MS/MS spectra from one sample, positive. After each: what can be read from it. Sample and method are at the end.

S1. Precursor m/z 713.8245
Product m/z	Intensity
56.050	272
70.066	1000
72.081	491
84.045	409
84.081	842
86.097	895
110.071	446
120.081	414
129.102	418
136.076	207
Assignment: Low-mass fragments fit 120.081 C8H10N+, 110.071 C5H8N3+, 86.097 C5H12N+, 84.081 C5H10N+, 84.045 C4H6NO+, 72.081 C4H10N+, 70.066 C4H8N+, 56.050 C3H6N+. tR 2.5 min.

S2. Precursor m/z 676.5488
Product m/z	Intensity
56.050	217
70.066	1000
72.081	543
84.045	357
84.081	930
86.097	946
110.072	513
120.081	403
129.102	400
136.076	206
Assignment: Low-mass fragments fit 120.081 C8H10N+, 110.072 C5H8N3+, 86.097 C5H12N+, 84.081 C5H10N+, 84.045 C4H6NO+, 72.081 C4H10N+, 70.066 C4H8N+, 56.050 C3H6N+. tR 2.6 min.

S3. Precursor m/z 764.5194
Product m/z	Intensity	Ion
67.055	223	C5H7+
79.055	156	C6H7+
81.070	198	C6H9+
86.097	312	C5H12N+
91.055	251	C7H7+
95.086	167	C7H11+
125.000	235	C2H6O4P+
184.073	1000	C5H15NO4P+
185.077	176
623.502	660
Assignment: Ion formula probably C43H75NO8P+. Class: Glycerophospholipids. tR 3.6 min.

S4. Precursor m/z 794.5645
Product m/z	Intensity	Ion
60.081	56	C3H10N+
71.074	32
86.097	307	C5H12N+
98.984	31
104.107	21
125.000	211	C2H6O4P+
184.073	1000	C5H15NO4P+
653.547	47
Assignment: Ion formula probably C45H81NO8P+. tR 3.8 min.

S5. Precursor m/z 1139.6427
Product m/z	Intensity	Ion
83.061	148	C4H7N2+
84.045	396	C4H6NO+
84.081	1000	C5H10N+
86.097	700	C5H12N+
91.055	123	C7H7+
110.072	783	C5H8N3+
120.081	504	C8H10N+
129.102	579	C6H13N2O+
136.076	267	C8H10NO+
159.092	120	C10H11N2+
Assignment: Ion formula probably C55H87N12O14+. tR 2.5 min.

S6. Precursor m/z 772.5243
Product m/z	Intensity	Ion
67.055	88	C5H7+
79.055	72	C6H7+
81.070	67	C6H9+
86.097	293	C5H12N+
91.055	82	C7H7+
93.070	46	C7H9+
125.000	196	C2H6O4P+
184.073	1000	C5H15NO4P+
385.273	211
388.261	51	C20H39NO4P+
Assignment: Ion formula probably C45H75NO7P+. This ion alone may not settle the call. tR 4.1 min.

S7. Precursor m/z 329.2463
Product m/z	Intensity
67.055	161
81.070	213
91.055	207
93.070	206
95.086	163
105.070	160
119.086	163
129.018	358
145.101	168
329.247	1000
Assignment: Low-mass fragments fit 145.101 C11H13+, 119.086 C9H11+, 105.070 C8H9+, 95.086 C7H11+, 93.070 C7H9+, 91.055 C7H7+, 81.070 C6H9+, 67.055 C5H7+. tR 3.2 min.

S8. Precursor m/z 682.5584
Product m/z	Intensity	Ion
67.055	46	C5H7+
81.070	39
82.066	156	C5H8N+
96.081	41	C6H10N+
252.268	72	C17H34N+
264.268	1000	C18H34N+
282.279	55	C18H36NO+
502.498	88	C34H64NO+
520.508	42	C34H66NO2+
682.560	104	C40H76NO7+ (precursor)
Assignment: Probably HexCer 34:1;O2, C40H77NO8, as [M+H-H2O]+. tR 3.7 min.

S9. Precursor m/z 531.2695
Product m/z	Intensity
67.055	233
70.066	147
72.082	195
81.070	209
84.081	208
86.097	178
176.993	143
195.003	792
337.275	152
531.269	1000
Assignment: Low-mass fragments fit 86.097 C5H12N+, 84.081 C5H10N+, 81.070 C6H9+, 72.082 C4H10N+, 70.066 C4H8N+, 67.055 C5H7+. tR 5.7 min.

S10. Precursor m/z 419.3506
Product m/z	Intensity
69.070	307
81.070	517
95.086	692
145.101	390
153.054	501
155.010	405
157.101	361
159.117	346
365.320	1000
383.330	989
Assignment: Mass differences fit 3 H2O to 365.320. Low-mass fragments fit 159.117 C12H15+, 157.101 C12H13+, 145.101 C11H13+, 95.086 C7H11+, 81.070 C6H9+, 69.070 C5H9+. tR 3.4 min.

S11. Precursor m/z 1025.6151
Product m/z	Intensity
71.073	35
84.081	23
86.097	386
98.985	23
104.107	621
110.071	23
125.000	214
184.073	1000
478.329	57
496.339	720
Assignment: Low-mass fragments fit 104.107 C5H14NO+, 86.097 C5H12N+. tR 2.9 min.

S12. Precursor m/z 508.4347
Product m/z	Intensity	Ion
57.071	182	C4H9+
71.086	164	C5H11+
86.097	205
104.107	587
125.000	119
127.075	156	C7H11O2+
139.075	409	C8H11O2+
184.073	281	C9H12O4+•
445.367	204	C29H49O3+ loss of C2H9NO
463.378	1000	C29H51O4+ loss of C2H7N
Assignment: Ion formula probably C31H58NO4+. This spectrum alone may not be enough to confirm it. tR 3.6 min.

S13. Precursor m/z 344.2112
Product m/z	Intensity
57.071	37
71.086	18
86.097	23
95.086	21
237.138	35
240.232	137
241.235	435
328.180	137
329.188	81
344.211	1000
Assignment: Ion formula probably C23H26N3+. tR 2.6 min.

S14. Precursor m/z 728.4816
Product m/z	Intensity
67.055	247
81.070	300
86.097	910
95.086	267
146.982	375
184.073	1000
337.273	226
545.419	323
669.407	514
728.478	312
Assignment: Low-mass fragments fit 95.086 C7H11+, 86.097 C5H12N+, 81.070 C6H9+, 67.055 C5H7+. tR 3.3 min.

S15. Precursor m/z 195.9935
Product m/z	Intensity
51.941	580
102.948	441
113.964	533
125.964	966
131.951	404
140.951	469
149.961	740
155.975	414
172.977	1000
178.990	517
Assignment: Likely inorganic or metal-containing ion. tR 5.7 min.

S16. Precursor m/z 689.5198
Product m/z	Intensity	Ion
60.081	54	C3H10N+
71.074	25
86.097	274	C5H12N+
98.984	25
104.107	26
125.000	190	C2H6O4P+
184.073	1000	C5H15NO4P+
Assignment: Likely formula C37H70NO7P ([M+NH4]+, ion C37H74N2O7P+). tR 3.1 min.

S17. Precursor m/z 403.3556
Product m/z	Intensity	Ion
57.070	198	C4H9+
81.070	348	C6H9+
95.086	327	C7H11+
105.070	283	C8H9+
109.101	192	C8H13+
129.018	540
133.101	226	C10H13+
159.117	392	C12H15+
367.335	790	C27H43+ loss of 2 H2O
385.346	1000	C27H45O+ loss of H2O
Assignment: Likely formula C27H46O2 ([M+H]+, ion C27H47O2+). Class: Steroids and steroid derivatives. tR 3.5 min.
Chance of each structure for C27H46O2 [M+H]+: CC(C)CCCC(C)C1CCC2C3CC4OC45CC(O)CCC5(C)C3CCC12C (0.24) | 4beta-hydroxy-cholesterol (LMST01010014), CC(C)CCCC(C)C1CCC2C3CC=C4C(O)C(O)CCC4(C)C3CCC12C (0.12) | 5Alpha-Cholestan-3Beta-Ol-6-One, CC(C)CCCC(C)C1CCC2C3CC(=O)C4CC(O)CCC4(C)C3CCC12C (0.07) | CC(C)CCCC(C)C1CC(O)C2C3=C(CCC12C)C1(C)CCC(O)CC1CC3 (0.05) | CC(C)CCCC(C)C1CCC2C3CC(=O)C4CCC(O)CC4(C)C3CCC12C (0.03) | something else (0.49)

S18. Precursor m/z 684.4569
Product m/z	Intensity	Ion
60.081	56	C3H10N+
71.074	33
86.097	293	C5H12N+
98.984	27
104.107	24
125.000	193	C2H6O4P+
184.073	1000	C5H15NO4P+
684.453	51
Assignment: Ion formula probably C37H67NO8P+. tR 3.0 min.

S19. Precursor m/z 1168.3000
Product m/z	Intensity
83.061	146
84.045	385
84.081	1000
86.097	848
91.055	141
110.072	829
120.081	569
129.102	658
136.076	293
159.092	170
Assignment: Low-mass fragments fit 159.092 C10H11N2+, 120.081 C8H10N+, 110.072 C5H8N3+, 91.055 C7H7+, 86.097 C5H12N+, 84.081 C5H10N+, 84.045 C4H6NO+, 83.061 C4H7N2+. tR 2.7 min.

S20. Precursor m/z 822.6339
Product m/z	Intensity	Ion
60.081	51	C3H10N+
71.074	38
86.097	313	C5H12N+
98.985	23
104.107	28
125.000	202	C2H6O4P+
146.982	40
184.073	1000	C5H15NO4P+
Assignment: Probably PC O-40:5, C48H88NO7P, as [M+H]+. tR 5.6 min.

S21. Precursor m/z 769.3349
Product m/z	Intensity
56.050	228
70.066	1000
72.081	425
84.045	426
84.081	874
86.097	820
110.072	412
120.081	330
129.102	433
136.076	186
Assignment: Low-mass fragments fit 120.081 C8H10N+, 110.072 C5H8N3+, 86.097 C5H12N+, 84.081 C5H10N+, 84.045 C4H6NO+, 72.081 C4H10N+, 70.066 C4H8N+, 56.050 C3H6N+. tR 2.5 min.

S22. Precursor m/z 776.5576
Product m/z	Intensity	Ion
67.055	213	C5H7+
79.055	128	C6H7+
81.070	196	C6H9+
86.097	358	C5H12N+
91.055	204	C7H7+
95.086	151	C7H11+
125.000	237	C2H6O4P+
184.073	1000	C5H15NO4P+
185.077	201
387.289	145	C25H39O3+
Assignment: Ion formula probably C45H79NO7P+. Class: Glycerophospholipids. tR 5.6 min.

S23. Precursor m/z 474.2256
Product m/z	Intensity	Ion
67.055	238	C5H7+
76.022	582	C2H6NS+
81.070	264	C6H9+
84.045	218	C4H6NO+
86.097	221	C5H12N+
162.022	232
179.048	372	C5H11N2O3S+
184.073	175	C9H12O4+•
199.115	280	C11H19OS+
327.173	1000	C16H27N2O3S+
Assignment: Likely formula C21H35N3O7S ([M+H]+, ion C21H36N3O7S+). Class: Carboxylic acids and derivatives. tR 2.5 min.
Chance of each structure for C21H35N3O7S [M+H]+: CCCCCCC=CC(CC=O)SCC(NC(=O)CCC(N)C(=O)O)C(=O)NCC(=O)O (in silico) (0.06) | CCCCCCCCC=CC(=O)NC(CCC(=O)NC(CS)C(=O)NCC(=O)O)C(=O)O (in silico) (0.04) | CC(C)C1CCC(C)(C=O)CC1SCC(NC(=O)CCC(N)C(=O)O)C(=O)NCC(=O)O (0.04) | something else (0.86)

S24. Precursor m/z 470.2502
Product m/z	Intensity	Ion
60.081	154	C3H10N+
70.066	250	C4H8N+
72.081	87	C4H10N+
84.045	119	C4H6NO+
84.081	167	C5H10N+
86.097	703	C5H12N+
104.107	942	C5H14NO+
125.000	284	C2H6O4P+
184.073	1000	C5H15NO4P+
470.251	450	C20H41NO9P+ (precursor)
Assignment: A weak lead: LPC 12:1;O2, C20H40NO9P, [M+H]+. tR 2.5 min.

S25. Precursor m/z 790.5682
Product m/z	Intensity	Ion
57.071	521	C4H9+
67.055	333	C5H7+
71.086	381	C5H11+
86.097	1000	C5H12N+
91.055	292	C7H7+
146.982	470	C2H5NaO4P+
184.073	537
649.518	750
731.497	713	C41H73NaO7P+ loss of C3H9N
790.568	375	C44H82NNaO7P+ (precursor)
Assignment: Ion formula probably C44H82NNaO7P+. Class: Glycerophospholipids. tR 4.2 min.

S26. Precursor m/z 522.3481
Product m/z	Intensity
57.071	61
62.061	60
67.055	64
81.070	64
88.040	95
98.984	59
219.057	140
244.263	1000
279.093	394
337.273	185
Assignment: Low-mass fragments fit 88.040 C3H6NO2+, 81.070 C6H9+, 67.055 C5H7+, 62.061 C2H8NO+, 57.071 C4H9+. tR 2.7 min.

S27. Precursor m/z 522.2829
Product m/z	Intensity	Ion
55.055	149	C4H7+
67.055	297	C5H7+
69.070	149	C5H9+
81.070	305	C6H9+
83.086	142	C6H11+
86.097	144	C5H12N+
95.086	273	C7H11+
104.107	158	C5H14NO+
184.073	367	C5H15NO4P+
337.273	1000	C21H37O3+
Assignment: Probably LPS 18:2, C24H44NO9P, as [M+H]+. tR 4.2 min.

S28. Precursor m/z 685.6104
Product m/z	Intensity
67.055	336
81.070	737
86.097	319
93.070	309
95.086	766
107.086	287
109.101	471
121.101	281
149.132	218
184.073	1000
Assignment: Low-mass fragments fit 149.132 C11H17+, 121.101 C9H13+, 109.101 C8H13+, 107.086 C8H11+, 95.086 C7H11+, 93.070 C7H9+, 86.097 C5H12N+, 81.070 C6H9+, 67.055 C5H7+. tR 3.5 min.

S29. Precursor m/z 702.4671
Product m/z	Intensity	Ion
60.081	59	C3H10N+
71.074	29
86.097	320	C5H12N+
98.984	28
104.107	22
125.000	187	C2H6O4P+
184.073	1000	C5H15NO4P+
519.365	32
643.357	43
702.466	57	C37H69NO9P+ (precursor)
Assignment: Ion formula probably C37H69NO9P+. tR 3.1 min.

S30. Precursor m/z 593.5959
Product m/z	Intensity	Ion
57.071	35
71.086	23
309.326	264	C20H41N2+
310.310	1000	C20H40NO+
327.336	208
593.598	123	C38H77N2O2+ (precursor)
Assignment: Likely CCCCCCCCCCCCCCCCCC(=O)NCCNC(=O)CCCCCCCCCCCCCCCCC or a close isomer (C38H76N2O2, [M+H]+). Class: Fatty Acyls. tR 4.8 min.
Chance of each structure for C38H76N2O2 [M+H]+: CCCCCCCCCCCCCCCCCC(=O)NCCNC(=O)CCCCCCCCCCCCCCCCC (0.75) | something else (0.25)

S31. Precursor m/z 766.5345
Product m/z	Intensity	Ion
67.055	386	C5H7+
69.071	222	C5H9+
79.055	234	C6H7+
81.070	336	C6H9+
86.097	184	C5H12N+
91.055	303	C7H7+
95.086	295	C7H11+
184.073	204	C5H15NO4P+
339.289	234	C21H39O3+
625.518	1000
Assignment: Ion formula C43H77NO8P+; adduct and structure open. Class: Glycerophospholipids. tR 5.5 min.

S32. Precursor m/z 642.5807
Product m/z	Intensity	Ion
55.055	58	C4H7+
67.055	82	C5H7+
79.055	90	C6H7+
81.070	67	C6H9+
82.066	149	C5H8N+
95.086	84	C7H11+
262.251	49
264.268	1000	C18H34N+
567.313	48
624.566	99
Assignment: Probably Cer 42:5;O2, C42H75NO3, as [M+H]+. tR 4.2 min.

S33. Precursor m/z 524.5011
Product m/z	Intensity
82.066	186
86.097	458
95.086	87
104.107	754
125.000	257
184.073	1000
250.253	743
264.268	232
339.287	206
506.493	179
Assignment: Mass differences fit H2O to 506.493. Low-mass fragments fit 104.107 C5H14NO+, 95.086 C7H11+, 86.097 C5H12N+, 82.066 C5H8N+. tR 3.9 min.

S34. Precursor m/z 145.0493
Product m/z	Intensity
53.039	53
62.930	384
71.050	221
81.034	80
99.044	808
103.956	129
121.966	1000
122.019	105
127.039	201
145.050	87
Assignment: Ion formula C6H9O4+; adduct and structure open. Much of the strong signal is not assigned to this ion. tR 2.7 min.

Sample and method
Source: Golden Syrian hamster
MS platform: Q Exactive Plus
Method: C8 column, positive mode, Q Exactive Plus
Health: infected with Leishmania donovani
Treatment: antibiotics
Material: spleen
Data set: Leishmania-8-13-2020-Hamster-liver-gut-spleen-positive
